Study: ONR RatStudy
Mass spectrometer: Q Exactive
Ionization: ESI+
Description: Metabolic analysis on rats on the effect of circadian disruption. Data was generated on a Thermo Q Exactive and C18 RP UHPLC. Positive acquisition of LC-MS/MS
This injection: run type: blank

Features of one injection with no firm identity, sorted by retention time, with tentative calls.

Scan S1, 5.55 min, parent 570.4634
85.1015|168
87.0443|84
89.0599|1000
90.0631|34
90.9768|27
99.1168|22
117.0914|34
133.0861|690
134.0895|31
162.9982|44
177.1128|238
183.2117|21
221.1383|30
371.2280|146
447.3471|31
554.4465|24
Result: No annotation.

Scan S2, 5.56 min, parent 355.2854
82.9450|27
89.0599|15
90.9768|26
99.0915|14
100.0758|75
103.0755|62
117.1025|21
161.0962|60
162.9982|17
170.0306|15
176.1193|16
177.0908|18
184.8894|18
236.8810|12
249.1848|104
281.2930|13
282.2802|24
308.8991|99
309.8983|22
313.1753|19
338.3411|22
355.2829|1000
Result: Ion formula C21H39O4+; adduct and structure open. A better scan would help confirm this.

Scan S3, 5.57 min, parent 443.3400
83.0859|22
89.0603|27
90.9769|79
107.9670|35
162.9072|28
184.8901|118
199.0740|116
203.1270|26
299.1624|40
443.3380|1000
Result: Unknown.

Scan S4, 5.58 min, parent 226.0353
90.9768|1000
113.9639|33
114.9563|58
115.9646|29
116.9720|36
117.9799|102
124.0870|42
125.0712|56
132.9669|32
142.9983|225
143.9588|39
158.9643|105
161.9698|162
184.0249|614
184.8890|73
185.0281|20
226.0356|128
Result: Likely inorganic or metal-containing ion.

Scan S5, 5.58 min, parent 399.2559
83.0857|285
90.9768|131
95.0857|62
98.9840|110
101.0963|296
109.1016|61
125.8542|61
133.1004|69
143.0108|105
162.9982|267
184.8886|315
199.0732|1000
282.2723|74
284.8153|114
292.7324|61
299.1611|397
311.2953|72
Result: No confident match or formula.

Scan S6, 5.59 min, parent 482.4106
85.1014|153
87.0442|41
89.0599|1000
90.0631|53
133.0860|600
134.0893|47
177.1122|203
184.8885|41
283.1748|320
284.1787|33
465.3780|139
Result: Not annotated.

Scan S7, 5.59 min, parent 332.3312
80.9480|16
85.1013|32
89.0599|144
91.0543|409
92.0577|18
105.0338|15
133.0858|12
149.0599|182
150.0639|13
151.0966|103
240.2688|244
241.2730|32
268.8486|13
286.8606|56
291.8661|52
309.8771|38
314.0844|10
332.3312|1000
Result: [M]+ of C23H42N; a weak lead is Benzyl-dimethyl-tetradecylammonium, CCCCCCCCCCCCCC[N+](C)(C)Cc1ccccc1 or something close to it. A better scan would help confirm this.
Assigned peaks: m/z 332.3312 C23H42N+ (precursor); m/z 240.2688 C16H34N+ loss of C7H8; m/z 91.0543 C7H7+; m/z 85.1013 C6H13+
Ranked candidates for C23H42N [M]+: Benzyl-dimethyl-tetradecylammonium, CCCCCCCCCCCCCC[N+](C)(C)Cc1ccccc1 0.53; something else 0.47

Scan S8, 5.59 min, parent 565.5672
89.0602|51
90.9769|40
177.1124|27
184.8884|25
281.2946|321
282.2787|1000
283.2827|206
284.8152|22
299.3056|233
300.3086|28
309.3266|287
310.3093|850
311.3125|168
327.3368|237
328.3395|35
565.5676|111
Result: [M+H]+ of C36H72N2O2; a weak lead is N-[2-(hexadecanoylamino)ethyl]octadecanamide, CCCCCCCCCCCCCCCCCC(=O)NCCNC(=O)CCCCCCCCCCCCCCC or something close to it. Likely class: Fatty Acyls.
Assigned peaks: m/z 565.5676 C36H73N2O2+ (precursor); m/z 327.3368 C20H43N2O+; m/z 310.3093 C20H40NO+; m/z 309.3266 C20H41N2+; m/z 299.3056 C18H39N2O+; m/z 282.2787 C18H36NO+; m/z 281.2946 C18H37N2+
Ranked candidates for C36H72N2O2 [M+H]+: N-[2-(hexadecanoylamino)ethyl]octadecanamide, CCCCCCCCCCCCCCCCCC(=O)NCCNC(=O)CCCCCCCCCCCCCCC 0.43; something else 0.57

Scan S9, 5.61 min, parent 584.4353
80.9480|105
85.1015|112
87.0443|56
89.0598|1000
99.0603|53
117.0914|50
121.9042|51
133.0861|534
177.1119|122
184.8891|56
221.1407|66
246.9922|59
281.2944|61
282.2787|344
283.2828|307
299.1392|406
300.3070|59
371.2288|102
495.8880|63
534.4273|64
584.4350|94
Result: Best ion formula, uncertain: C29H62NO10+.
Assigned peaks: m/z 584.4350 C29H62NO10+ (precursor); m/z 371.2288 C16H35O9+; m/z 282.2787 C18H36NO+; m/z 177.1119 C8H17O4+; m/z 133.0861 C6H13O3+; m/z 117.0914 C6H13O2+; m/z 89.0598 C4H9O2+; m/z 87.0443 C4H7O2+; m/z 85.1015 C6H13+

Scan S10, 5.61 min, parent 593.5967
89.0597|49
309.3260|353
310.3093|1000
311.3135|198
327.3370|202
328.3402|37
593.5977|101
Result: [M+H]+ of C38H76N2O2; a weak lead is CCCCCCCCCCCCCCCCCC(=O)NCCNC(=O)CCCCCCCCCCCCCCCCC or something close to it. Likely class: Fatty Acyls.
Assigned peaks: m/z 593.5977 C38H77N2O2+ (precursor); m/z 327.3370 C20H43N2O+; m/z 310.3093 C20H40NO+; m/z 309.3260 C20H41N2+
Ranked candidates for C38H76N2O2 [M+H]+: CCCCCCCCCCCCCCCCCC(=O)NCCNC(=O)CCCCCCCCCCCCCCCCC 0.44; something else 0.56

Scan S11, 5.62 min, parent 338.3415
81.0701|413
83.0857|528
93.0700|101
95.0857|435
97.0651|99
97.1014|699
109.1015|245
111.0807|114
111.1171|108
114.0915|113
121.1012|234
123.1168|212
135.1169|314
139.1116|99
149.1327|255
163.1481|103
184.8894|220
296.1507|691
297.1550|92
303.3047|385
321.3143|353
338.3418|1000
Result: C22H44NO+; most likely C22H43NO as [M+H]+. No structure assigned. Likely class: Fatty Acyls.
Assigned peaks: m/z 338.3418 C22H44NO+ (precursor); m/z 321.3143 C22H41O+ loss of NH3; m/z 303.3047 C22H39+ loss of H2O + NH3; m/z 163.1481 C12H19+; m/z 149.1327 C11H17+; m/z 139.1116 C9H15O+; m/z 135.1169 C10H15+; m/z 123.1168 C9H15+; m/z 121.1012 C9H13+; m/z 114.0915 C6H12NO+; m/z 111.1171 C8H15+; m/z 111.0807 C7H11O+; m/z 109.1015 C8H13+; m/z 97.1014 C7H13+; m/z 97.0651 C6H9O+; m/z 95.0857 C7H11+; m/z 93.0700 C7H9+; m/z 83.0857 C6H11+; m/z 81.0701 C6H9+

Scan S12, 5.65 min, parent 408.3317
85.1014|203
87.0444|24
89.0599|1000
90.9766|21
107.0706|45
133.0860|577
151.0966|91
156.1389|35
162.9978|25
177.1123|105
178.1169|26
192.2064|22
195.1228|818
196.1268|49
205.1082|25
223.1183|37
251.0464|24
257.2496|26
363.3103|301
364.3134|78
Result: [M+NH4]+ of C21H42O6; a weak lead is 2-[2-[2-(2-dodecoxyethoxy)ethoxy]ethoxy]ethyl formate, CCCCCCCCCCCCOCCOCCOCCOCCOC=O or something close to it. Likely class: Carboxylic acids and derivatives.
Assigned peaks: m/z 363.3103 C20H43O5+ loss of CH3NO; m/z 195.1228 C8H19O5+; m/z 151.0966 C6H15O4+; m/z 107.0706 C4H11O3+; m/z 85.1014 C6H13+
Ranked candidates for C21H42O6 [M+NH4]+: 2-[2-[2-(2-dodecoxyethoxy)ethoxy]ethoxy]ethyl formate, CCCCCCCCCCCCOCCOCCOCCOCCOC=O 0.48; something else 0.52

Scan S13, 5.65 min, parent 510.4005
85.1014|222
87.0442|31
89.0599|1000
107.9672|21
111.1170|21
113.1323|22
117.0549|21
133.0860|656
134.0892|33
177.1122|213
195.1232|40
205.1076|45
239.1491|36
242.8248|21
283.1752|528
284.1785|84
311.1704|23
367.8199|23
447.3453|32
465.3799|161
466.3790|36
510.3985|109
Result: C26H56NO8+; most likely C26H52O8 as [M+NH4]+. No structure assigned.
Assigned peaks: m/z 510.3985 C26H56NO8+ (precursor); m/z 465.3799 C25H53O7+ loss of CH3NO; m/z 283.1752 C12H27O7+; m/z 205.1076 C9H17O5+; m/z 177.1122 C8H17O4+; m/z 133.0860 C6H13O3+; m/z 89.0599 C4H9O2+; m/z 85.1014 C6H13+

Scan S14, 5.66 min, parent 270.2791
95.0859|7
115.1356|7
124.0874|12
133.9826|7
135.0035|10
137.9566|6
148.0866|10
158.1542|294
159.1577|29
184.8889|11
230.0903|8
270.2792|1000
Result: C17H36NO+; most likely C17H35NO as [M+H]+. No structure assigned.
Assigned peaks: m/z 270.2792 C17H36NO+ (precursor); m/z 158.1542 C9H20NO+
Ranked candidates for C17H35NO [M+H]+: N-octylnonanamide, CCCCCCCCNC(=O)CCCCCCCC 0.12; something else 0.88

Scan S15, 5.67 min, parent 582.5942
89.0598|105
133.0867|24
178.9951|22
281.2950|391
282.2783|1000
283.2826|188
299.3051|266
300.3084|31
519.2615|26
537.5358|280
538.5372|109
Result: Best ion formula, uncertain: C36H76N3O2+.
Assigned peaks: m/z 537.5358 C34H69N2O2+ loss of C2H7N; m/z 299.3051 C18H39N2O+; m/z 282.2783 C18H36NO+; m/z 281.2950 C18H37N2+
Ranked candidates for C36H72N2O2 [M+NH4]+: N-[2-(hexadecanoylamino)ethyl]octadecanamide, CCCCCCCCCCCCCCCCCC(=O)NCCNC(=O)CCCCCCCCCCCCCCC 0.16; something else 0.84

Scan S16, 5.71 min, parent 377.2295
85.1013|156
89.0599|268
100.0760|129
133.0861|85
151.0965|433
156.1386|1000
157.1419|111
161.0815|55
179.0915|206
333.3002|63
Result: Candidate ion formulas, none certain: C17H33N2O7+ (82% of fragment height).

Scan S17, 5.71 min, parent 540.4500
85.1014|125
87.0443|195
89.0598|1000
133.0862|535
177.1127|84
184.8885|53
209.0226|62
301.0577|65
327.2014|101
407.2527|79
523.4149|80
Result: [M+NH4]+ of C28H58O8; a weak lead is CCCCCCCCCCCCCCOCCOCCOCCOCCOCCOCCOCCO or something close to it. Likely class: Organooxygen compounds.
Assigned peaks: m/z 327.2014 C14H31O8+; m/z 87.0443 C4H7O2+; m/z 85.1014 C6H13+
Ranked candidates for C28H58O8 [M+NH4]+: CCCCCCCCCCCCCCOCCOCCOCCOCCOCCOCCOCCO 0.35; something else 0.65

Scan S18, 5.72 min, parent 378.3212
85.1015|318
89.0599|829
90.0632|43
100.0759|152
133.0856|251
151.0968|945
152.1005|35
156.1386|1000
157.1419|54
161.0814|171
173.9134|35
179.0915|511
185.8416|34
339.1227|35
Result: Best ion formula, uncertain: C20H44NO5+.
Assigned peaks: m/z 179.0915 C7H15O5+; m/z 161.0814 C7H13O4+; m/z 156.1386 C9H18NO+; m/z 151.0968 C6H15O4+; m/z 85.1015 C6H13+

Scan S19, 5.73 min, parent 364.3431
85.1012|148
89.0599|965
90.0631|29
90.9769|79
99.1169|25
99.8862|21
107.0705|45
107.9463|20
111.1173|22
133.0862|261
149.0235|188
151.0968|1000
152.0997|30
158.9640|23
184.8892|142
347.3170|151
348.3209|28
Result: [M+NH4]+ of C20H42O4; a weak lead is 2-[2-(2-tetradecoxyethoxy)ethoxy]ethanol, CCCCCCCCCCCCCCOCCOCCOCCO or something close to it. Likely class: Organooxygen compounds.
Assigned peaks: m/z 347.3170 C20H43O4+ loss of NH3; m/z 151.0968 C6H15O4+; m/z 107.0705 C4H11O3+; m/z 85.1012 C6H13+
Ranked candidates for C20H42O4 [M+NH4]+: 2-[2-(2-tetradecoxyethoxy)ethoxy]ethanol, CCCCCCCCCCCCCCOCCOCCOCCO 0.36; something else 0.64

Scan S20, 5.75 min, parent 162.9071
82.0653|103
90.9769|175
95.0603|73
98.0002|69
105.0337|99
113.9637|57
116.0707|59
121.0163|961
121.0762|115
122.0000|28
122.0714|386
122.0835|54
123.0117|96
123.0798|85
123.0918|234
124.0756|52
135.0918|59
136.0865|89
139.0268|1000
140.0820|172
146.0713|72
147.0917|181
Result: Unknown.

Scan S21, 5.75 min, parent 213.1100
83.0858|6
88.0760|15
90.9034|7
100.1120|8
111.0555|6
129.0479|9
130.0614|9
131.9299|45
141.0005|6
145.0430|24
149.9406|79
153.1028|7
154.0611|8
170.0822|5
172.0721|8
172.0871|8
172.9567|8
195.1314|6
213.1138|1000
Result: Likely inorganic or metal-containing ion.

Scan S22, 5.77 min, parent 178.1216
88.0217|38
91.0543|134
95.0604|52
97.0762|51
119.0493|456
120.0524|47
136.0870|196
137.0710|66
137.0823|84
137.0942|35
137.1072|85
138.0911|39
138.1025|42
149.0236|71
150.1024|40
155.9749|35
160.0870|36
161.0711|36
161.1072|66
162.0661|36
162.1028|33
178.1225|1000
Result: Ion formula C11H16NO+; adduct and structure open. A better scan would help confirm this.
